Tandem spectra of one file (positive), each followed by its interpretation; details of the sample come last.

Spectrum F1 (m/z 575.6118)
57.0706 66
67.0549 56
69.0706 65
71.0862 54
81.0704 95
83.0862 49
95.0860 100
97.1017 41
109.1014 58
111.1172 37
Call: Ion formula probably C40H79O+. Estimated probability 0.81. Collision energy 27.5.
Annotated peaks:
  111.1172 C8H15+
  109.1014 C8H13+
  97.1017 C7H13+
  95.0860 C7H11+
  83.0862 C6H11+
  81.0704 C6H9+
  71.0862 C5H11+
  69.0706 C5H9+
  67.0549 C5H7+
  57.0706 C4H9+

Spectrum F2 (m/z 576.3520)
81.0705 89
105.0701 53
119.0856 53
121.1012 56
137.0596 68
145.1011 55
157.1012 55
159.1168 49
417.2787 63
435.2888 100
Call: Ion formula probably C32H50NO8+. Estimated probability 0.89. Collision energy 27.5.
Annotated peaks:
  435.2888 C29H39O3+
  417.2787 C29H37O2+
  159.1168 C12H15+
  157.1012 C12H13+
  145.1011 C11H13+
  137.0596 C8H9O2+
  121.1012 C9H13+
  119.0856 C9H11+
  105.0701 C8H9+
  81.0705 C6H9+

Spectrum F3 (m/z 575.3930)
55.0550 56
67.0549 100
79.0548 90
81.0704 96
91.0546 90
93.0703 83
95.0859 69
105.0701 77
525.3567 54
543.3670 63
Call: Likely formula C34H54O7 ([M+H]+, ion C34H55O7+). Estimated probability 0.76. Collision energy 27.5.
Annotated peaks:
  543.3670 C33H51O6+ loss of CH4O
  525.3567 C33H49O5+ loss of CH6O2
  105.0701 C8H9+
  95.0859 C7H11+
  93.0703 C7H9+
  91.0546 C7H7+
  81.0704 C6H9+
  79.0548 C6H7+
  67.0549 C5H7+
  55.0550 C4H7+

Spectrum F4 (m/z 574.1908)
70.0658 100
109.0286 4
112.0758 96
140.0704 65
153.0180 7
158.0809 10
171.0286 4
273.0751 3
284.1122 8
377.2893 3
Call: Ranked ion formulas (unconfirmed): C28H32NO12+ (94% of fragment height). Under C28H32NO12+: assigned ions: 284.1122 C13H18NO6+, 171.0286 C7H7O5+, 158.0809 C7H12NO3+, 153.0180 C7H5O4+, 140.0704 C7H10NO2+, 112.0758 C6H10NO+, 109.0286 C6H5O2+, 70.0658 C4H8N+. Collision energy 27.5.

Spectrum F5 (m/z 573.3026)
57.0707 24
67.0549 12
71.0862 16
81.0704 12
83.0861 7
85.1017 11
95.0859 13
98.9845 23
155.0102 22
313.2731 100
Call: Likely the lipid LPI 16:0 (C25H49O12P, [M+H]+). Estimated probability 0.77. Collision energy 27.5.
Annotated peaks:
  313.2731 C19H37O3+
  155.0102 C3H8O5P+
  98.9845 H4O4P+
  95.0859 C7H11+
  85.1017 C6H13+
  83.0861 C6H11+
  81.0704 C6H9+
  71.0862 C5H11+
  67.0549 C5H7+
  57.0707 C4H9+

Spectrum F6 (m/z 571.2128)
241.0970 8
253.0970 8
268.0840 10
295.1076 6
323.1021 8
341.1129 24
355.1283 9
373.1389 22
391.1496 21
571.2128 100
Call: Neutral losses: C6H12O6 to 391.1496. Collision energy 27.5.

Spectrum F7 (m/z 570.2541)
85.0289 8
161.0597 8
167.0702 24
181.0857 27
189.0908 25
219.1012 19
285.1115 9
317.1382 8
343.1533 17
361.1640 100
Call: Tentatively COc1cc(C2Oc3c(OC)cc(CCCO)cc3C2COC2OC(CO)C(O)C(O)C2O)cc(OC)c1O or a related isomer (C27H36O12, [M+NH4]+). Likely class: 2-arylbenzofuran flavonoids. Estimated probability 0.52. Collision energy 27.5.
Annotated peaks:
  361.1640 C20H25O6+
  343.1533 C20H23O5+
  317.1382 C18H21O5+
  285.1115 C17H17O4+
  219.1012 C13H15O3+
  189.0908 C12H13O2+
  181.0857 C10H13O3+
  167.0702 C9H11O3+
  161.0597 C10H9O2+
  85.0289 C4H5O2+
Chance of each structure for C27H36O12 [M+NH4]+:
  0.29 COc1cc(C2Oc3c(OC)cc(CCCO)cc3C2COC2OC(CO)C(O)C(O)C2O)cc(OC)c1O
  0.71 other

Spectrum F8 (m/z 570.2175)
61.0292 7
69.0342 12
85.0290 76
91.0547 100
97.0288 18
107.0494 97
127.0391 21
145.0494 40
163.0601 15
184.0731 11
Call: Tentatively O=C(OCc1ccccc1)c1ccccc1OC1OC(COC2OC(CO)C(O)C(O)C2O)C(O)C(O)C1O or a related isomer (C26H32O13, [M+NH4]+). Estimated probability 0.52. Collision energy 27.5.
Annotated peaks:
  184.0731 C9H12O4+•
  163.0601 C6H11O5+
  145.0494 C6H9O4+
  127.0391 C6H7O3+
  107.0494 C7H7O+
  97.0288 C5H5O2+
  91.0547 C7H7+
  85.0290 C4H5O2+
  69.0342 C4H5O+
  61.0292 C2H5O2+
Chance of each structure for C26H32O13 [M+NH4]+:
  0.18 O=C(OCc1ccccc1)c1ccccc1OC1OC(COC2OC(CO)C(O)C(O)C2O)C(O)C(O)C1O
  0.82 other

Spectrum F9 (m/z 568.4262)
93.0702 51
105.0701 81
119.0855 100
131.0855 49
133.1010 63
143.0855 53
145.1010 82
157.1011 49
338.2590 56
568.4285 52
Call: Fragments with one fitting formula: 157.1011 C12H13+, 145.1010 C11H13+, 143.0855 C11H11+, 133.1010 C10H13+, 131.0855 C10H11+, 119.0855 C9H11+, 105.0701 C8H9+, 93.0702 C7H9+. Ranked ion formulas (unconfirmed): C38H54N3O+ (96% of fragment height). Collision energy 27.5.

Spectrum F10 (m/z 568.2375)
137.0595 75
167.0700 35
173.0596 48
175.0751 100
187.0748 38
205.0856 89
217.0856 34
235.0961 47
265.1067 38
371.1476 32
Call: Tentatively Isoeucommin A, COc1cc(C2OCC3C(c4cc(OC)c(O)c(OC)c4)OCC23)ccc1OC1OC(CO)C(O)C(O)C1O or a related isomer (C27H34O12, [M+NH4]+). Estimated probability 0.52. Collision energy 27.5.
Annotated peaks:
  265.1067 C14H17O5+
  235.0961 C13H15O4+
  217.0856 C13H13O3+
  205.0856 C12H13O3+
  187.0748 C12H11O2+
  175.0751 C11H11O2+
  173.0596 C11H9O2+
  167.0700 C9H11O3+
  137.0595 C8H9O2+
Chance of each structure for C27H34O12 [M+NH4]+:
  0.25 Isoeucommin A, COc1cc(C2OCC3C(c4cc(OC)c(O)c(OC)c4)OCC23)ccc1OC1OC(CO)C(O)C(O)C1O
  0.11 Eucommin A, COc1cc(C2OCC3C(c4cc(OC)c(OC5OC(CO)C(O)C(O)C5O)c(OC)c4)OCC23)ccc1O
  0.64 other

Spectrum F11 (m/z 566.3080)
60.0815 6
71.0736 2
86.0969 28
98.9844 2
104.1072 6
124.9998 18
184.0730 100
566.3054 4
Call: Ranked ion formulas (unconfirmed): C26H49NO10P+ (86% of fragment height); C31H45NNaO7+ (86% of fragment height). Under C26H49NO10P+: fragment formulas: 184.0730 C5H15NO4P+, 124.9998 C2H6O4P+, 104.1072 C5H14NO+, 86.0969 C5H12N+, 60.0815 C3H10N+. Collision energy 27.5.

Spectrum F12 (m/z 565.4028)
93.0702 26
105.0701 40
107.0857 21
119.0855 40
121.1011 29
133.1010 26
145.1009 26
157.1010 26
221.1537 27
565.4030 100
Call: Tentatively CC(C#CC1=C(C)CC(O)CC1(C)C)=CC=CC(C)=CC=CC=C(C)C=CC=C(C)C#CC1C(C)=CC(O)CC1(C)C or a related isomer (C40H52O2, [M+H]+). Likely class: Prenol lipids. Estimated probability 0.51. Collision energy 27.5.
Annotated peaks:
  565.4030 C40H53O2+ precursor
  221.1537 C14H21O2+
  157.1010 C12H13+
  145.1009 C11H13+
  133.1010 C10H13+
  121.1011 C9H13+
  119.0855 C9H11+
  107.0857 C8H11+
  105.0701 C8H9+
  93.0702 C7H9+
Chance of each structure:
  0.05 violaxanthin, CC(C=CC=C(C)C=CC12OC1(C)CC(O)CC2(C)C)=CC=CC=C(C)C=CC=C(C)C=CC12OC1(C)CC(O)CC2(C)C as [M+H-2H2O]+
  0.05 CC(C#CC1=C(C)CC(O)CC1(C)C)=CC=CC(C)=CC=CC=C(C)C=CC=C(C)C#CC1C(C)=CC(O)CC1(C)C as [M+H]+
  0.90 other

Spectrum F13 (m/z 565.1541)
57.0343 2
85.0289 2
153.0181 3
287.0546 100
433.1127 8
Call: Tentatively Kaempferol 3-xylosyl-(1->2)-rhamnoside, CC1OC(Oc2c(-c3ccc(O)cc3)oc3cc(O)cc(O)c3c2=O)C(OC2OCC(O)C(O)C2O)C(O)C1O or a related isomer (C26H28O14, [M+H]+). Estimated probability 0.51. Collision energy 27.5.
Annotated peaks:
  433.1127 C21H21O10+
  287.0546 C15H11O6+

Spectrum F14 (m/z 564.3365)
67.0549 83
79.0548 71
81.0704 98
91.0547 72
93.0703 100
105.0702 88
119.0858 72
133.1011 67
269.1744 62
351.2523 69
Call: Likely formula C27H46O11 ([M+NH4]+, ion C27H50NO11+). Estimated probability 0.76. Collision energy 27.5.
Annotated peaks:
  351.2523 C21H35O4+
  269.1744 C15H25O4+
  133.1011 C10H13+
  119.0858 C9H11+
  105.0702 C8H9+
  93.0703 C7H9+
  91.0547 C7H7+
  81.0704 C6H9+
  79.0548 C6H7+
  67.0549 C5H7+

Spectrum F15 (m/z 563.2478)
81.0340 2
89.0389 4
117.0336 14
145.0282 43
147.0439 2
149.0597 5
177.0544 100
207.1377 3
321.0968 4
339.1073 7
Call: Likely formula C29H38O11 ([M+H]+, ion C29H39O11+). Estimated probability 0.88. Collision energy 27.5.
Annotated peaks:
  339.1073 C16H19O8+
  321.0968 C16H17O7+
  177.0544 C10H9O3+
  149.0597 C9H9O2+
  145.0282 C9H5O2+
  117.0336 C8H5O+
  89.0389 C7H5+

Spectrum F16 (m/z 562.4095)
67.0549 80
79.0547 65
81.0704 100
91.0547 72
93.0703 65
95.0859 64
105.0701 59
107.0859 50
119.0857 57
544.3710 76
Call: Ion formula probably C33H56NO6+. Estimated probability 0.80. Collision energy 27.5.
Annotated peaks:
  119.0857 C9H11+
  107.0859 C8H11+
  105.0701 C8H9+
  95.0859 C7H11+
  93.0703 C7H9+
  91.0547 C7H7+
  81.0704 C6H9+
  79.0547 C6H7+
  67.0549 C5H7+

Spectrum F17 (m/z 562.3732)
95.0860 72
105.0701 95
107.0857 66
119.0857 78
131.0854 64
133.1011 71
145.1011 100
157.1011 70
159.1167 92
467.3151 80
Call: Ion formula probably C32H52NO7+. Likely class: Prenol lipids. Estimated probability 0.85. Collision energy 27.5.
Annotated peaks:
  467.3151 C30H43O4+ loss of C2H9NO3
  159.1167 C12H15+
  157.1011 C12H13+
  145.1011 C11H13+
  133.1011 C10H13+
  131.0854 C10H11+
  119.0857 C9H11+
  107.0857 C8H11+
  105.0701 C8H9+
  95.0860 C7H11+

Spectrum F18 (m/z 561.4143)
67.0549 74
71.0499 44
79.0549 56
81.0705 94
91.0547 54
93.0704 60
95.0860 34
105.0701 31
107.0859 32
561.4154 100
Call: Ion formula probably C34H57O6+. Estimated probability 0.59. Collision energy 27.5.
Annotated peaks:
  561.4154 C34H57O6+ precursor
  107.0859 C8H11+
  105.0701 C8H9+
  95.0860 C7H11+
  93.0704 C7H9+
  91.0547 C7H7+
  81.0705 C6H9+
  79.0549 C6H7+
  71.0499 C4H7O+
  67.0549 C5H7+

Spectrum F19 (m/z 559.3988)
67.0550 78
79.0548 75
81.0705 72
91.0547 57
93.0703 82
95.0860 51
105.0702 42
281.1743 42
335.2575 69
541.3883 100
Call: Ion formula probably C34H55O6+. Estimated probability 0.81. Collision energy 27.5.
Annotated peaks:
  541.3883 C34H53O5+ loss of H2O
  335.2575 C21H35O3+
  281.1743 C16H25O4+
  105.0702 C8H9+
  95.0860 C7H11+
  93.0703 C7H9+
  91.0547 C7H7+
  81.0705 C6H9+
  79.0548 C6H7+
  67.0550 C5H7+

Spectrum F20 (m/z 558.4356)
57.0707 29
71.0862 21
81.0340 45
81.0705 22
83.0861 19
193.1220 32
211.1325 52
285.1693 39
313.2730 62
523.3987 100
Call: Ion formula probably C31H60NO7+. Collision energy 27.5.
Annotated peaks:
  523.3987 C31H55O6+ loss of H2O + NH3
  313.2730 C19H37O3+
  285.1693 C15H25O5+
  211.1325 C12H19O3+
  193.1220 C12H17O2+
  83.0861 C6H11+
  81.0705 C6H9+
  81.0340 C5H5O+
  71.0862 C5H11+
  57.0707 C4H9+

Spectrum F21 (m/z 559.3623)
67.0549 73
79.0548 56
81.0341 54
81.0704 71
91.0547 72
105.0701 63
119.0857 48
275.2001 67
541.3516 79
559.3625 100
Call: Ion formula probably C33H51O7+. Estimated probability 0.81. Collision energy 27.5.
Annotated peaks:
  559.3625 C33H51O7+ precursor
  541.3516 C33H49O6+ loss of H2O
  275.2001 C18H27O2+
  119.0857 C9H11+
  105.0701 C8H9+
  91.0547 C7H7+
  81.0704 C6H9+
  81.0341 C5H5O+
  79.0548 C6H7+
  67.0549 C5H7+

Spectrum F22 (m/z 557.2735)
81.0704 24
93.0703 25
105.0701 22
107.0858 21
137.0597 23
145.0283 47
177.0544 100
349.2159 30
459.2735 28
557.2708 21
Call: Ranked ion formulas (unconfirmed): C31H41O9+ (100% of fragment height). Under C31H41O9+: fragments: 459.2735 C27H39O6+, 349.2159 C24H29O2+, 177.0544 C10H9O3+, 145.0283 C9H5O2+, 137.0597 C8H9O2+, 107.0858 C8H11+, 105.0701 C8H9+, 93.0703 C7H9+, 81.0704 C6H9+. Collision energy 27.5.

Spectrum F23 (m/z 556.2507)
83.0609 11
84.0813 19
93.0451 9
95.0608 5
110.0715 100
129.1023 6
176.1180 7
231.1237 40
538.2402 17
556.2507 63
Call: Ion formula probably C26H34N7O7+. Estimated probability 0.61. Collision energy 27.5.
Annotated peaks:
  556.2507 C26H34N7O7+ precursor
  538.2402 C26H32N7O6+ loss of H2O
  176.1180 C10H14N3+
  129.1023 C6H13N2O+
  110.0715 C5H8N3+
  95.0608 C5H7N2+
  93.0451 C5H5N2+
  84.0813 C5H10N+
  83.0609 C4H7N2+

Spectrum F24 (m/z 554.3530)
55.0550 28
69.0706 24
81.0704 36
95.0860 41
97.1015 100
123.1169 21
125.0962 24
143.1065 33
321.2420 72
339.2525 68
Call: Fragments with one fitting formula: 143.1065 C8H15O2+, 125.0962 C8H13O+, 123.1169 C9H15+, 97.1015 C7H13+, 95.0860 C7H11+, 81.0704 C6H9+. Collision energy 27.5.

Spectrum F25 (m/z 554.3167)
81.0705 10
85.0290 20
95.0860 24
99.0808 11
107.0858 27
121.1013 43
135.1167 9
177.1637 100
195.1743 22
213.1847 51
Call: Tentatively CC1=C(CCC(C)OC2OC(CO)C(O)C(O)C2O)C(C)(C)CC(OC2OC(CO)C(O)C(O)C2O)C1 or a related isomer (C25H44O12, [M+NH4]+). Estimated probability 0.51. Collision energy 27.5.
Annotated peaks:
  213.1847 C13H25O2+
  195.1743 C13H23O+
  177.1637 C13H21+
  135.1167 C10H15+
  121.1013 C9H13+
  107.0858 C8H11+
  99.0808 C6H11O+
  95.0860 C7H11+
  85.0290 C4H5O2+
  81.0705 C6H9+

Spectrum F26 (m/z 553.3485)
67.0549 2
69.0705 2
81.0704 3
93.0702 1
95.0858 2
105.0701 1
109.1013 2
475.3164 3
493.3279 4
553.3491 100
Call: Ion formula probably C32H50NaO6+. Estimated probability 0.83. Collision energy 27.5.
Annotated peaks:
  553.3491 C32H50NaO6+ precursor
  493.3279 C30H46NaO4+ loss of C2H4O2
  109.1013 C8H13+
  105.0701 C8H9+
  95.0858 C7H11+
  93.0702 C7H9+
  81.0704 C6H9+
  69.0705 C5H9+
  67.0549 C5H7+

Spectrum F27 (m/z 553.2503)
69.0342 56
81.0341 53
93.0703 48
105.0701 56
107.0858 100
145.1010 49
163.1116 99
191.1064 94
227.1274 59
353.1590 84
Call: Fragments with one fitting formula: 163.1116 C11H15O+, 145.1010 C11H13+, 107.0858 C8H11+, 105.0701 C8H9+, 93.0703 C7H9+, 81.0341 C5H5O+. Collision energy 27.5.

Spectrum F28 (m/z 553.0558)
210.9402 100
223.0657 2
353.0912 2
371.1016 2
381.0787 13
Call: Likely inorganic or metal-containing ion. Estimated probability 0.80. Collision energy 27.5.

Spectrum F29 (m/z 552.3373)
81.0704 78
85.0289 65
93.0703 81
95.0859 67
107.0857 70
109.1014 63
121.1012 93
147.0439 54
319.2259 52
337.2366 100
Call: Likely formula C26H46O11 ([M+NH4]+, ion C26H50NO11+). Estimated probability 0.90. Collision energy 27.5.
Annotated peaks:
  147.0439 C9H7O2+
  121.1012 C9H13+
  109.1014 C8H13+
  107.0857 C8H11+
  95.0859 C7H11+
  93.0703 C7H9+
  85.0289 C4H5O2+
  81.0704 C6H9+

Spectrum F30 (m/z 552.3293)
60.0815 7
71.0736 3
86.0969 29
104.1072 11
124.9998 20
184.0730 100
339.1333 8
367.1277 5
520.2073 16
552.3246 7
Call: Tentatively the lipid LPC 18:2;O2 (C26H50NO9P, [M+H]+). Estimated probability 0.87. Collision energy 27.5.
Annotated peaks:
  552.3246 C26H51NO9P+ precursor
  184.0730 C5H15NO4P+
  124.9998 C2H6O4P+
  104.1072 C5H14NO+
  86.0969 C5H12N+
  60.0815 C3H10N+

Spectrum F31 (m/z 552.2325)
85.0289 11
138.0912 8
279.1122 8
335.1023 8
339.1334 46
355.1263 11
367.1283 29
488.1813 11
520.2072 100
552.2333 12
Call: Likely formula C29H33N3O8 ([M+H]+, ion C29H34N3O8+). Estimated probability 0.74. Collision energy 27.5.
Annotated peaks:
  552.2333 C29H34N3O8+ precursor
  520.2072 C28H30N3O7+ loss of CH4O
  488.1813 C27H26N3O6+ loss of C2H8O2
  367.1283 C20H19N2O5+
  355.1263 C16H21NO8+•
  339.1334 C19H19N2O4+
  335.1023 C19H15N2O4+
  279.1122 C17H15N2O2+
  138.0912 C8H12NO+
  85.0289 C4H5O2+

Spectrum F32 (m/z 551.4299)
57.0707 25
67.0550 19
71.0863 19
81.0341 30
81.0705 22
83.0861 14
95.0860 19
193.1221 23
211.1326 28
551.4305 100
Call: Ion formula probably C33H59O6+. Collision energy 27.5.
Annotated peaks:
  551.4305 C33H59O6+ precursor
  211.1326 C12H19O3+
  193.1221 C12H17O2+
  95.0860 C7H11+
  83.0861 C6H11+
  81.0705 C6H9+
  81.0341 C5H5O+
  71.0863 C5H11+
  67.0550 C5H7+
  57.0707 C4H9+

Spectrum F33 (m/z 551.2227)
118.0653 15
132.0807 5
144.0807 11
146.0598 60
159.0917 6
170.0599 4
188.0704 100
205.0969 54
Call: Fragments with one fitting formula: 159.0917 C10H11N2+, 144.0807 C10H10N+, 118.0653 C8H8N+. Ranked ion formulas (unconfirmed): C26H35N2O11+ (100% of fragment height). Collision energy 27.5.

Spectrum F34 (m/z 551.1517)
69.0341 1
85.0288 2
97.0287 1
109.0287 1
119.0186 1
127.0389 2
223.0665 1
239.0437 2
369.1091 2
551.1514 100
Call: Fragments with one fitting formula: 127.0389 C6H7O3+, 109.0287 C6H5O2+, 97.0287 C5H5O2+, 85.0288 C4H5O2+, 69.0341 C4H5O+. Collision energy 27.5.
